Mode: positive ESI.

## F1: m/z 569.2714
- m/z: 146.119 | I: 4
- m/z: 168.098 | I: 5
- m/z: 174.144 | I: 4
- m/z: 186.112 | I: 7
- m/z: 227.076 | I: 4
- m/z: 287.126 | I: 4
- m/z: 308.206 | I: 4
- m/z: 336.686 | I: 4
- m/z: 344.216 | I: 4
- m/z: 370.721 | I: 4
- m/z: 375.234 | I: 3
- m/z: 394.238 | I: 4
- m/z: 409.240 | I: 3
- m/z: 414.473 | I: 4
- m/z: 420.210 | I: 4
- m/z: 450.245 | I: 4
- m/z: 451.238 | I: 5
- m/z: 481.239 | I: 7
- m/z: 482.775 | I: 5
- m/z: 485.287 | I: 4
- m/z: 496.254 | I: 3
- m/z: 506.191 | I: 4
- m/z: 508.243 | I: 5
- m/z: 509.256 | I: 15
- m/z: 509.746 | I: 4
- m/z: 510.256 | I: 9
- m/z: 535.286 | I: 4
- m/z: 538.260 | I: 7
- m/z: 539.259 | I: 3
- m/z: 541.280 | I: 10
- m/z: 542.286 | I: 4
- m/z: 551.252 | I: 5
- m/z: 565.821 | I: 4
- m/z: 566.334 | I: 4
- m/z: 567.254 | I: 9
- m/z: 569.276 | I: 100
Ion formula probably C30H42NaO9+. Observed at 309 s.
Annotated peaks: 227.076: C7H15O8+; 451.238: C24H35O8+ (loss of C6H7NaO); 539.259: C29H40NaO8+ (loss of CH2O); 541.280: C29H42NaO8+ (loss of CO); 569.276: C30H42NaO9+ (precursor)

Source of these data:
Species: Cyanobacteria
Acquired on: maXis
Preparation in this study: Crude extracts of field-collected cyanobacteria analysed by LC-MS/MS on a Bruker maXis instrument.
Method: maXis LC-MS/MS
Material: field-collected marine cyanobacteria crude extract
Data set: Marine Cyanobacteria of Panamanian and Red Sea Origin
